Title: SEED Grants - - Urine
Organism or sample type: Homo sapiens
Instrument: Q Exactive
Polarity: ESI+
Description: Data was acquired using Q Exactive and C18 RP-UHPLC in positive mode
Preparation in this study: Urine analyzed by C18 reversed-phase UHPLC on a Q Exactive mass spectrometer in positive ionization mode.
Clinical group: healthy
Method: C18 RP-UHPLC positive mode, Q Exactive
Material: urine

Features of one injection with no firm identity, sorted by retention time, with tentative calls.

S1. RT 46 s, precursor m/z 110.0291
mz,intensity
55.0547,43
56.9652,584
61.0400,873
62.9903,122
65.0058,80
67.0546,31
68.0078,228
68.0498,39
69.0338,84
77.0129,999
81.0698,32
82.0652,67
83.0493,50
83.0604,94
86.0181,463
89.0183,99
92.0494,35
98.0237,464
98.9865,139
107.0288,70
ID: Unassigned.

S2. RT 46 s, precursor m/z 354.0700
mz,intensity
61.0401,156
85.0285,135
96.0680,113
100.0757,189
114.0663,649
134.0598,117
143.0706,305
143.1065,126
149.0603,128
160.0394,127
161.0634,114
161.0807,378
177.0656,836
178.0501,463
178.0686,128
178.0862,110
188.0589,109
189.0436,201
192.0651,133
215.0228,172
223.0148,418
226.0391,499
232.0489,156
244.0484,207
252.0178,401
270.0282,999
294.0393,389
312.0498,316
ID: Likely metal adduct ion. Estimated probability 0.52.

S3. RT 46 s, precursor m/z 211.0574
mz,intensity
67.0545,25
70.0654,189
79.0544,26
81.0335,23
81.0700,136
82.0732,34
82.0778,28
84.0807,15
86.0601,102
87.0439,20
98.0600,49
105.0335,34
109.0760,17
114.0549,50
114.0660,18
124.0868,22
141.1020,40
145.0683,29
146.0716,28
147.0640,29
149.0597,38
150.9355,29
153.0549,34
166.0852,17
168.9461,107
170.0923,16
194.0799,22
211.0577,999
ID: Fragments with one fitting formula: 114.0660 C4H8N3O+, 87.0439 C4H7O2+, 81.0700 C6H9+, 81.0335 C5H5O+, 79.0544 C6H7+, 67.0545 C5H7+.

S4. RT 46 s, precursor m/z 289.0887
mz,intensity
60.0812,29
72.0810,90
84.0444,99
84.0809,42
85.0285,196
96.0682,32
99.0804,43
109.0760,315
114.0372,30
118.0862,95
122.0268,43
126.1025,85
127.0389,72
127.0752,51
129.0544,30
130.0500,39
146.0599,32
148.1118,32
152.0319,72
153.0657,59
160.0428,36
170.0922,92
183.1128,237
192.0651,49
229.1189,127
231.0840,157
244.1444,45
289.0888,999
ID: Fragments with one fitting formula: 170.0922 C7H12N3O2+, 153.0657 C7H9N2O2+, 129.0544 C6H9O3+, 127.0752 C7H11O2+, 127.0389 C6H7O3+, 126.1025 C6H12N3+, 99.0804 C6H11O+, 85.0285 C4H5O2+, 84.0809 C5H10N+, 84.0444 C4H6NO+, 72.0810 C4H10N+, 60.0812 C3H10N+.

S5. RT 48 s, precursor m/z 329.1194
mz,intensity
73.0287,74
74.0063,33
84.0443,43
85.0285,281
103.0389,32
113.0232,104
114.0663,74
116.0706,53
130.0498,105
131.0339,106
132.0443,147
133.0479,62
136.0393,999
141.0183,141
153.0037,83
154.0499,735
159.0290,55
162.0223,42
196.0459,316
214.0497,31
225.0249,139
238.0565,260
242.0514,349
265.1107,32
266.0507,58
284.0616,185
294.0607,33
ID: Neutral losses: C2H7N to 284.0616, C3H9NO2 to 238.0565. Fragments with one fitting formula: 159.0290 C6H7O5+, 131.0339 C5H7O4+, 130.0498 C5H8NO3+, 116.0706 C5H10NO2+, 114.0663 C4H8N3O+, 113.0232 C5H5O3+, 85.0285 C4H5O2+, 73.0287 C3H5O2+.

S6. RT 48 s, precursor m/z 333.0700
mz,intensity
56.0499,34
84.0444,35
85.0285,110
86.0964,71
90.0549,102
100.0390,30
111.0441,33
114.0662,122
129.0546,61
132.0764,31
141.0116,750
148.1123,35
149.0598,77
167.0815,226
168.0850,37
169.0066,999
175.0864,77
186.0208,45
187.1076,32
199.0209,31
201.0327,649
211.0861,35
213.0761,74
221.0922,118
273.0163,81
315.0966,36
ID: Fragments with one fitting formula: 167.0815 C8H11N2O2+, 129.0546 C6H9O3+, 114.0662 C4H8N3O+, 90.0549 C3H8NO2+, 86.0964 C5H12N+, 85.0285 C4H5O2+. Ranked ion formulas (unconfirmed): C16H14FN2O3S+ (score 0.08, explains 82%).

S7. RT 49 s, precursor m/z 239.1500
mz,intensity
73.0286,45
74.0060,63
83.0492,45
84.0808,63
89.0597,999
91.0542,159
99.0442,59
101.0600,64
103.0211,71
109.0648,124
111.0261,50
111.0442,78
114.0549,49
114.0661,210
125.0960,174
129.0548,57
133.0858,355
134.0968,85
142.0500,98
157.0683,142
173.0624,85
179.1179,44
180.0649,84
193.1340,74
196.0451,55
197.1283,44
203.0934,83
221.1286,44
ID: Fragments with one fitting formula: 134.0968 C9H12N+, 133.0858 C6H13O3+, 114.0661 C4H8N3O+, 91.0542 C7H7+, 89.0597 C4H9O2+, 84.0808 C5H10N+.

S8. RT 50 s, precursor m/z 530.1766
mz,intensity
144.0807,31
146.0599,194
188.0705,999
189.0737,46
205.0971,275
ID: Ranked ion formulas (unconfirmed): C25H28N3O10+ (score 0.17, explains 96%).

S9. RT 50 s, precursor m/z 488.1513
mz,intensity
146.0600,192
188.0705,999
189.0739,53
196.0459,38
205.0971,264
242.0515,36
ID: Ranked ion formulas (unconfirmed): C19H26N3O12+ (score 0.20, explains 94%); C20H30N3O7S2+ (score 0.09, explains 97%).

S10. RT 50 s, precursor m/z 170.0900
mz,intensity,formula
69.0337,46,C4H5O+
79.0543,224,C6H7+ loss of CH5N3O2
81.0337,37,C5H5O+ loss of C2H7N3O
81.0700,49,C6H9+ loss of CH3N3O2
82.0652,88,C5H8N+ loss of C2H4N2O2
83.0492,77,C5H7O+ loss of C2H5N3O
83.0603,46,C4H7N2+ loss of C3H5NO2
95.0127,56,C5H3O2+ loss of C2H9N3
95.0491,52,C6H7O+ loss of CH5N3O
96.0681,450,
97.0760,149,C5H9N2+ loss of C2H3NO2
100.0756,71,C5H10NO+ loss of C2H2N2O
107.0491,303,
109.0760,633,C6H9N2+ loss of CH3NO2
110.0600,66,C6H8NO+ loss of CH4N2O
111.0440,170,C6H7O2+ loss of CH5N3
123.0552,59,C6H7N2O+ loss of CH5NO
124.0759,93,
124.0870,334,C6H10N3+ loss of CH2O2
125.0598,132,
125.0709,109,C6H9N2O+ loss of CH3NO
126.1025,260,C6H12N3+ loss of CO2
129.0545,139,
135.0439,277,
142.0651,54,
152.0706,125,
153.0547,58,
170.0923,999,precursor
ID: Likely formula C7H11N3O2 ([M+H]+, ion C7H12N3O2+). Estimated probability 0.88.
Candidates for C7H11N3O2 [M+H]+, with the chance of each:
  1-Methyl-L-histidine, Cn1cnc(CC(N)C(=O)O)c1: 0.09
  3-methylhistidine, Cn1cncc1CC(N)C(=O)O: 0.03
  other: 0.88

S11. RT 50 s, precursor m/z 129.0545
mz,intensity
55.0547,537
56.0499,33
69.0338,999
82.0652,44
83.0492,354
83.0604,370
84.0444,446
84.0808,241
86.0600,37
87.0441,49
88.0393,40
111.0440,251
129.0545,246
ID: Neutral losses: H2O to 111.0440, CH2O2 to 83.0492, C2H4O2 to 69.0338, C2H2O3 to 55.0547. Fragments with one fitting formula: 111.0440 C6H7O2+, 84.0444 C4H6NO+, 83.0604 C4H7N2+, 83.0492 C5H7O+, 69.0338 C4H5O+, 55.0547 C4H7+.

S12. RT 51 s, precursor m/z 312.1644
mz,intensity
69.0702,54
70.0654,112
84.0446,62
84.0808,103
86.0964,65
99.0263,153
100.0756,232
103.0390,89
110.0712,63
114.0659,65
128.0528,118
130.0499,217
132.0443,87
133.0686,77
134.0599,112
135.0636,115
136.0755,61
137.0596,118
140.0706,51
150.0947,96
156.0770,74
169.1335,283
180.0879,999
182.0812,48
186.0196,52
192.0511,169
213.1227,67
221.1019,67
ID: Fragments with one fitting formula: 140.0706 C7H10NO2+, 136.0755 C8H10NO+, 130.0499 C5H8NO3+, 114.0659 C4H8N3O+, 110.0712 C5H8N3+, 103.0390 C4H7O3+, 100.0756 C5H10NO+, 86.0964 C5H12N+, 84.0808 C5H10N+, 84.0446 C4H6NO+, 70.0654 C4H8N+, 69.0702 C5H9+.

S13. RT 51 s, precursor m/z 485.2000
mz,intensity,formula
70.0290,40,
84.0446,131,C4H6NO+
107.0490,57,C7H7O+
114.0663,135,C4H8N3O+
120.0806,160,C8H10N+
129.0657,118,C5H9N2O2+
129.1019,47,C6H13N2O+
130.0498,944,C5H8NO3+
132.0653,58,C5H10NO3+
146.0598,193,C9H8NO+
147.0762,93,C5H11N2O3+
152.0706,126,C8H10NO2+
160.0753,47,C10H10NO+
163.0754,46,C10H11O2+
166.0865,80,C9H12NO2+
188.0706,999,C11H10NO2+
189.0738,86,
199.0965,59,C10H15O4+
205.0970,225,C11H13N2O2+
211.0582,41,
235.1069,141,C12H15N2O3+
263.0991,80,C8H15N4O6+
264.0869,89,C13H14NO5+
281.1122,366,C13H17N2O5+
ID: Likely formula C24H28N4O7 ([M+H]+, ion C24H29N4O7+). Class: Carboxylic acids and derivatives. Estimated probability 0.74.

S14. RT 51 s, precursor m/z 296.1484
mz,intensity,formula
60.0812,112,C3H10N+
85.0285,999,C4H5O2+
100.0756,105,C5H10NO+
107.0491,107,C7H7O+
169.1335,53,
237.0756,77,C12H13O5+ loss of C3H9N
296.1483,337,precursor
ID: Likely formula C15H21NO5 ([M+H]+, ion C15H22NO5+). Estimated probability 0.86.
Candidates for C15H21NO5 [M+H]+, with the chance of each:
  4-hydroxyphenylacetoylcarnitine, C[N+](C)(C)CC(CC(=O)[O-])OC(=O)Cc1ccc(O)cc1: 0.26
  other: 0.74

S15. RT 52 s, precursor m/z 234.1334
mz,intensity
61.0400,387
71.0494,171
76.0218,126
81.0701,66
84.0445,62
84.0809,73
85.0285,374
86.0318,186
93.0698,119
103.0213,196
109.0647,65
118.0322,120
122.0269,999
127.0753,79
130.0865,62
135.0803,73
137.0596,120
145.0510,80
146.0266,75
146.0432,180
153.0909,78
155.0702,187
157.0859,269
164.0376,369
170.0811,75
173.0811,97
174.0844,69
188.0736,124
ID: Composition C10H20NO5+; not identified further. This scan alone may not settle the call. Some main peaks are unassigned, so the spectrum may be mixed.
